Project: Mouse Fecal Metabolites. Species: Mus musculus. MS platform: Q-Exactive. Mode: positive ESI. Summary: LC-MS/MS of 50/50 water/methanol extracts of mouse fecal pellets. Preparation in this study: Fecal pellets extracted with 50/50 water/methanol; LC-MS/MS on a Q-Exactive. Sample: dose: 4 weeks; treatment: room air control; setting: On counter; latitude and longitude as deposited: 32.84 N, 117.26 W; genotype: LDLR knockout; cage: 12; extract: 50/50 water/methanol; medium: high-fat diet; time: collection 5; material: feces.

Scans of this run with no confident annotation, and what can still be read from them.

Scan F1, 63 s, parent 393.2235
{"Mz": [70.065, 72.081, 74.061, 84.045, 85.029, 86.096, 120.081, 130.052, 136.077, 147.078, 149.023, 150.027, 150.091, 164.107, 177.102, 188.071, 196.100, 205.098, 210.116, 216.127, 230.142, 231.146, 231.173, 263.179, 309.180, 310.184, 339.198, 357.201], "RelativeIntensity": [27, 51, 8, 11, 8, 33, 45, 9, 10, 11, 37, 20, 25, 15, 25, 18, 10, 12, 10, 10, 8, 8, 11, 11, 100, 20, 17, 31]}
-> Best ion formula, uncertain: C17H33N2O8+. This scan alone may not settle the call.
Assigned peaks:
  70.065: C4H8N+
  72.081: C4H10N+
  74.061: C3H8NO+
  84.045: C4H6NO+
  85.029: C4H5O2+
  86.096: C5H12N+
  120.081: C8H10N+
  149.023: C8H5O3+
  150.091: C9H12NO+
  164.107: C10H14NO+
  177.102: C10H13N2O+
  188.071: C11H10NO2+
  205.098: C11H13N2O2+
  210.116: C14H14N2+•
  231.173: C16H23O+
  309.180: C16H25N2O4+ (CH8O4 lost)
  357.201: C17H29N2O6+ (2 H2O lost)

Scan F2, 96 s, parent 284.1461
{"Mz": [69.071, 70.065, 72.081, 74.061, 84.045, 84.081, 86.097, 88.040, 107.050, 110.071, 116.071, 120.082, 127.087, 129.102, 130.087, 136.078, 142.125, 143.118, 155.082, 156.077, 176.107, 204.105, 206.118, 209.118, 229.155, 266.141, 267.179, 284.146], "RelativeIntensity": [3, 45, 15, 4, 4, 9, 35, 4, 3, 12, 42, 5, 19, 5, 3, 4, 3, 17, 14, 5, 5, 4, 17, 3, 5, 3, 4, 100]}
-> Best ion formula, uncertain: C12H23NNaO5+. This ion alone may not settle the call.
Assigned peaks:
  69.071: C5H9+
  70.065: C4H8N+
  72.081: C4H10N+
  74.061: C3H8NO+
  84.045: C4H6NO+
  84.081: C5H10N+
  86.097: C5H12N+
  88.040: C3H6NO2+
  107.050: C7H7O+
  116.071: C5H10NO2+
  130.087: C6H12NO2+
  176.107: C11H14NO+
  206.118: C12H16NO2+ (H7NaO3 lost)
  209.118: C12H17O3+ (H6NNaO2 lost)
  284.146: C12H23NNaO5+ precursor

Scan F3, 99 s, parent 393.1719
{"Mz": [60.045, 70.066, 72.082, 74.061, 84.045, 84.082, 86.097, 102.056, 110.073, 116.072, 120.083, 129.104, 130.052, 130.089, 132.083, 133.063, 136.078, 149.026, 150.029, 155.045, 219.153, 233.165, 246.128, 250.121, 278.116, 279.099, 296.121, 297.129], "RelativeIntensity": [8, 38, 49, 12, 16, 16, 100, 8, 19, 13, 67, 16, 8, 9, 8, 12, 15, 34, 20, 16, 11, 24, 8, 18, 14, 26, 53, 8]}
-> Best ion formula, uncertain: C16H26N4NaO6+.
Assigned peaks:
  60.045: C2H6NO+
  70.066: C4H8N+
  72.082: C4H10N+
  74.061: C3H8NO+
  84.045: C4H6NO+
  84.082: C5H10N+
  86.097: C5H12N+
  102.056: C4H8NO2+
  133.063: C7H10NaO+
  155.045: C6H7N2O3+
  233.165: C14H21N2O+
  279.099: C13H15N2O5+
  296.121: C11H19N3NaO5+ (C5H7NO lost)

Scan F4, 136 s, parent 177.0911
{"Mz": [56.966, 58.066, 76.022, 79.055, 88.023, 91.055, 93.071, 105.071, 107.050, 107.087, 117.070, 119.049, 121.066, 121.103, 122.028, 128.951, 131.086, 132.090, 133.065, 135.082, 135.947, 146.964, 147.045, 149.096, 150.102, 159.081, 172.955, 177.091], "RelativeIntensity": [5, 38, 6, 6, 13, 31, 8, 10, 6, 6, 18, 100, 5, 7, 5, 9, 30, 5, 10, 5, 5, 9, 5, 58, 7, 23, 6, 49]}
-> The ion is C11H13O2+. This scan alone may not settle the call.
Assigned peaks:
  79.055: C6H7+ (C5H6O2 lost)
  91.055: C7H7+ (C4H6O2 lost)
  93.071: C7H9+ (C4H4O2 lost)
  105.071: C8H9+ (C3H4O2 lost)
  107.050: C7H7O+ (C4H6O lost)
  107.087: C8H11+ (C3H2O2 lost)
  117.070: C9H9+ (C2H4O2 lost)
  119.049: C8H7O+ (C3H6O lost)
  121.066: C8H9O+ (C3H4O lost)
  131.086: C10H11+ (CH2O2 lost)
  133.065: C9H9O+ (C2H4O lost)
  147.045: C9H7O2+ (C2H6 lost)
  149.096: C10H13O+ (CO lost)
  159.081: C11H11O+ (H2O lost)
  177.091: C11H13O2+ precursor

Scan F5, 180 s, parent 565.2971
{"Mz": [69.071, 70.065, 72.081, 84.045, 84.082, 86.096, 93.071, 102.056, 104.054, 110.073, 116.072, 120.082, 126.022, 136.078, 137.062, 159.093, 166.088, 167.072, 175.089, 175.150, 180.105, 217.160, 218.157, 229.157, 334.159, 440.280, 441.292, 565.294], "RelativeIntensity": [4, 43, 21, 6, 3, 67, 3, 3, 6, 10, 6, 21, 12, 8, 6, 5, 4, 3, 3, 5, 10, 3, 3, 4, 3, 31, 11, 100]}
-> Low-mass fragments fit 116.072 C5H10NO2+, 86.096 C5H12N+, 84.045 C4H6NO+, 72.081 C4H10N+, 70.065 C4H8N+, 69.071 C5H9+.

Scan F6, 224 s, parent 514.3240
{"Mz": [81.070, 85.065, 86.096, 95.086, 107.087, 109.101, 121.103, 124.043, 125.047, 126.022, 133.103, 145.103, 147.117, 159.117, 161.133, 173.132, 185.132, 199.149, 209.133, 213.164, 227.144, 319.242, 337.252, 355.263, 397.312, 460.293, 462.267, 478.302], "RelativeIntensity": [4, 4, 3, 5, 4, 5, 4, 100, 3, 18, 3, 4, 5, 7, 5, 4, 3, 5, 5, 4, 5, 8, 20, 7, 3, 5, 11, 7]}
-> Best ion formula, uncertain: C27H48NO6S+.
Chance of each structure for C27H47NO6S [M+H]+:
  CC(CCC(=O)NCCS(C)(=O)=O)C1CCC2C3C(O)C(O)C4CC(O)CCC4(C)C3CCC12C (in silico) (0.12)
  none of these (0.88)
Assigned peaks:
  81.070: C6H9+
  95.086: C7H11+
  107.087: C8H11+
  109.101: C8H13+
  124.043: C3H10NO2S+
  126.022: C2H8NO3S+
  147.117: C11H15+
  159.117: C12H15+
  161.133: C12H17+
  199.149: C15H19+
  209.133: C16H17+
  227.144: C16H19O+
  319.242: C24H31+
  337.252: C24H33O+
  355.263: C24H35O2+
  462.267: C26H40NO4S+ (CH8O2 lost)
  478.302: C27H44NO4S+ (2 H2O lost)

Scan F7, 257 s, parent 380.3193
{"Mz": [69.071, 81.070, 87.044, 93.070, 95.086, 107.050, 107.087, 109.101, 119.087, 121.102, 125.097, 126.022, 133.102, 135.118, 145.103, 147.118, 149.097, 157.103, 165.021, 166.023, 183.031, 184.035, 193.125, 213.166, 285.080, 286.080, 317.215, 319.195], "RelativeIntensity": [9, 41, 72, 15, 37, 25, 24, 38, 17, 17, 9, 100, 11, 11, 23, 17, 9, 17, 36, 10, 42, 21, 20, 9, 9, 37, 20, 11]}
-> Low-mass fragments fit 149.097 C10H13O+, 147.118 C11H15+, 133.102 C10H13+, 125.097 C8H13O+, 121.102 C9H13+, 119.087 C9H11+, 109.101 C8H13+, 107.087 C8H11+, 107.050 C7H7O+, 95.086 C7H11+, 93.070 C7H9+, 87.044 C4H7O2+, 81.070 C6H9+, 69.071 C5H9+.

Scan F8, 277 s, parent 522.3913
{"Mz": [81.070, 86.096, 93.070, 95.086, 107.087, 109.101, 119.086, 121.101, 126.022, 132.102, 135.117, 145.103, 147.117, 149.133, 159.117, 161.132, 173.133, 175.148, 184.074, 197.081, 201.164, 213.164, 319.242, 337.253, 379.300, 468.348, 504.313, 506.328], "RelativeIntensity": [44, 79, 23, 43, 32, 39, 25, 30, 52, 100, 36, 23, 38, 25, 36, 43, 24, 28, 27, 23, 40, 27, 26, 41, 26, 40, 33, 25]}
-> Formula candidates: C27H57NO6P+ 0.38. Low-mass fragments fit 173.133 C13H17+, 161.132 C12H17+, 159.117 C12H15+, 149.133 C11H17+, 147.117 C11H15+, 135.117 C10H15+, 121.101 C9H13+, 119.086 C9H11+, 109.101 C8H13+, 107.087 C8H11+, 95.086 C7H11+, 93.070 C7H9+, 86.096 C5H12N+, 81.070 C6H9+.

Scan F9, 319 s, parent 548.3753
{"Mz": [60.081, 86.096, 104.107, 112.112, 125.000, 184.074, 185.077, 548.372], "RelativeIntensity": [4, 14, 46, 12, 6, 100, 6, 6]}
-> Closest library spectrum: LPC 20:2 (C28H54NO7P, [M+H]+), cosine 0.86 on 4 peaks; too weak to name it. Formula candidates: C26H55NNaO9+ 0.13. Low-mass fragments fit 112.112 C7H14N+, 104.107 C5H14NO+, 86.096 C5H12N+.
